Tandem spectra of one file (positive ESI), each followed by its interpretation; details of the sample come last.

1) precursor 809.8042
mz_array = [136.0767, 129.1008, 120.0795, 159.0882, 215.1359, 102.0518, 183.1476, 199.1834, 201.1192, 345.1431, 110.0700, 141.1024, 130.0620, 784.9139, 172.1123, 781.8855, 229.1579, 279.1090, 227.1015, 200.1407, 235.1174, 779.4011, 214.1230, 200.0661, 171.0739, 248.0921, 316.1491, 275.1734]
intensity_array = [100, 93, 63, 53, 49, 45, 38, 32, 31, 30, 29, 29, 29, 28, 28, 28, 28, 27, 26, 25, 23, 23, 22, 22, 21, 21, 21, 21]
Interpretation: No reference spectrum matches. Formula: undetermined. By mass alone: 172.1123 C12H14N+, 141.1024 C7H13N2O+. Eluted at 7.8 min.

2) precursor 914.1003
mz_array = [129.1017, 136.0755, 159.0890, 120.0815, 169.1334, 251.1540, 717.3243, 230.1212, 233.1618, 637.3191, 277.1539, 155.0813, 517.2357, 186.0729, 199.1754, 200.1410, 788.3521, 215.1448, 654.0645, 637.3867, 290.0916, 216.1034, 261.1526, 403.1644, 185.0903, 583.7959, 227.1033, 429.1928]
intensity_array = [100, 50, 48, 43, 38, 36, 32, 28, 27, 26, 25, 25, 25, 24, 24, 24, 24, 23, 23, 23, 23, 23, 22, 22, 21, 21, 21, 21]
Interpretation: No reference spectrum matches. Formula: undetermined. By mass alone: 120.0815 C8H10N+. Eluted at 7.8 min.

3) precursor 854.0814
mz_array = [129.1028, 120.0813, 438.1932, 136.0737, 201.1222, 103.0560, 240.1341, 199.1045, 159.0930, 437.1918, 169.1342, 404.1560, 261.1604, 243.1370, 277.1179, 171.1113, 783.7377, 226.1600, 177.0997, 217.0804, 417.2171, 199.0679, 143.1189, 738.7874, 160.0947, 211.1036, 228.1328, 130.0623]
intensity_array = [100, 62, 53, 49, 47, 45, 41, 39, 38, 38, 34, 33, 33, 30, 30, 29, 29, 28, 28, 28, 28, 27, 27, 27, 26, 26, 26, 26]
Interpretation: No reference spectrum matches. Formula: undetermined. By mass alone: 169.1342 C9H17N2O+, 120.0813 C8H10N+. Eluted at 7.9 min.

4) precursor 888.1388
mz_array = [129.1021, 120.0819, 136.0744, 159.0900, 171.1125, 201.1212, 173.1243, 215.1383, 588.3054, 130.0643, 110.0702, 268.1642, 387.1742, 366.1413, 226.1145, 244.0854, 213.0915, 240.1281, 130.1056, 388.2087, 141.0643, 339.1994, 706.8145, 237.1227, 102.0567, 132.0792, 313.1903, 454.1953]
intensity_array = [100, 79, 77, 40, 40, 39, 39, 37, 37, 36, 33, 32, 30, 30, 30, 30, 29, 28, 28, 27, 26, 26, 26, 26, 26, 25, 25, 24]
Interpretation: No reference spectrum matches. Formula: undetermined. By mass alone: 130.0643 C9H8N+. Eluted at 8.0 min.

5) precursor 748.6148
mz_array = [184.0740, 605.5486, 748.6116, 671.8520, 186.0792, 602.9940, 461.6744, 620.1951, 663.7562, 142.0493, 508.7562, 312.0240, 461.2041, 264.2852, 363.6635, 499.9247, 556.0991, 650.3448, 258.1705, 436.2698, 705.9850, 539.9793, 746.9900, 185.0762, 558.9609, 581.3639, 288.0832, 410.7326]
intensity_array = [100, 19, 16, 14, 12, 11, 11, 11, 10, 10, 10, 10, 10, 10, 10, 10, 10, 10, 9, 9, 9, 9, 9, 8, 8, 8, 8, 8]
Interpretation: Probably PC O-34:0, C42H86NO7P, as [M+H]+. A better scan would help confirm this. (p = 0.71). Eluted at 11.9 min.
Fragment ions: 142.0493 C6H8NO3+; 258.1705 C13H24NO4+; 605.5486 C39H73O4+ loss of C3H14NO3P; 748.6116 C42H87NO7P+ (precursor)

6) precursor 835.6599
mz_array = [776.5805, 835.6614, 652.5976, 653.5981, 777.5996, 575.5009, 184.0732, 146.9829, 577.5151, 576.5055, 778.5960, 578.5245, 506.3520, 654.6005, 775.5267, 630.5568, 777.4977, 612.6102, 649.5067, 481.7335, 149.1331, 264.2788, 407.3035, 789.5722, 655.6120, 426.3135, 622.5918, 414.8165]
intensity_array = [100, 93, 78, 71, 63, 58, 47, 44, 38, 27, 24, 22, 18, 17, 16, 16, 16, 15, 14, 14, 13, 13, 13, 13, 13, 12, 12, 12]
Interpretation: Ion formula probably C47H93N2NaO6P+. Eluted at 12.2 min.

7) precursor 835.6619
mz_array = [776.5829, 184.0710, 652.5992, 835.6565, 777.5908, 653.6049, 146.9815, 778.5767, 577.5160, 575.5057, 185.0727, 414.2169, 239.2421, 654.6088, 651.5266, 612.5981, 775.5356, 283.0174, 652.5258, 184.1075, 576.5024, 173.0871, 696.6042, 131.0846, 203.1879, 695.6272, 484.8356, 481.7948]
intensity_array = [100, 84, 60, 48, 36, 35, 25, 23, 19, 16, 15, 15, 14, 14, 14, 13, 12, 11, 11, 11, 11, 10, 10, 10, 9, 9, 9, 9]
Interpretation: Ion formula probably C47H93N2NaO6P+. Eluted at 12.8 min.

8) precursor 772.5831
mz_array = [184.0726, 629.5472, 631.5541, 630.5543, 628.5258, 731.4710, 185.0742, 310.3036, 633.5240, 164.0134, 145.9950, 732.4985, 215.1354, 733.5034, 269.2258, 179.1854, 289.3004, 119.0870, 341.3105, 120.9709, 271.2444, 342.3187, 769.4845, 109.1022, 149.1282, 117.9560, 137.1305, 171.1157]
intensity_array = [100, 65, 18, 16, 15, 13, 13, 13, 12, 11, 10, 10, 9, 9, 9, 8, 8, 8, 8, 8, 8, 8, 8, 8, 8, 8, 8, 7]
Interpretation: Ion formula probably C43H83NO8P+. Likely class: Glycerophospholipids. (p = 0.80). Eluted at 14.0 min.
Fragment ions: 171.1157 C13H15+; 184.0726 C5H15NO4P+; 269.2258 C20H29+; 628.5258 C40H70NO4+ loss of C3H13O4P; 629.5472 C41H73O4+ loss of C2H10NO4P; 630.5543 C37H77NO4P+ loss of C6H6O4

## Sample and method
Species: Mus musculus
MS platform: maXis
Preparation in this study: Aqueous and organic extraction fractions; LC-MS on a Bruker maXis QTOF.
Sample metadata: extract: aqueous
Data set: Mouse dataset
Tags: Mouse
Repository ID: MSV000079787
